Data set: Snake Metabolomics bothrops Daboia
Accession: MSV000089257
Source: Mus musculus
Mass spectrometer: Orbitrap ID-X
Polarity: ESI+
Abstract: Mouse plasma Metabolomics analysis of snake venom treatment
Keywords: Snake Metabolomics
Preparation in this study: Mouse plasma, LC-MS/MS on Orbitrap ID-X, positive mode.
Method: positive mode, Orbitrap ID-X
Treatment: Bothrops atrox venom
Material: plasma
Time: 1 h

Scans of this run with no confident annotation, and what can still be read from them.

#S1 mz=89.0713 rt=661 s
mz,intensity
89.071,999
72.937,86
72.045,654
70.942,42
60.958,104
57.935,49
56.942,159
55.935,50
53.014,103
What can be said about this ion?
Likely formula C3H8N2O ([M+H]+, ion C3H9N2O+). Estimated probability 0.82.
Fragment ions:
- 89.071 = C3H9N2O+ (precursor)
- 72.045 = C3H6NO+
Possible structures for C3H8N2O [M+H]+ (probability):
- 1,1-Dimethylurea, CN(C)C(N)=O 15%
- ethylurea, CCNC(N)=O 8%
- alaninamide, CC(N)C(N)=O 6%
- beta-alaninamide, NCCC(N)=O 5%
- none of these 66%

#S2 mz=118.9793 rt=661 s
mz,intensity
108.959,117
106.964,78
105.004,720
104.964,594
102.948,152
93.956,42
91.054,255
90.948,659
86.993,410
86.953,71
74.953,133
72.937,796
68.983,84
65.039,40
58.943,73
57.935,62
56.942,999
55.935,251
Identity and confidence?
Reads as iron adduct ion (FeC2H7O2+). Estimated probability 0.97.

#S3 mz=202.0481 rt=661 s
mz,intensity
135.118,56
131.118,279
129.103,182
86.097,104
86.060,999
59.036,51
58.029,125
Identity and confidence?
Tentative composition C9H9NNaO3+. Another ion of the same compound would help confirm this.
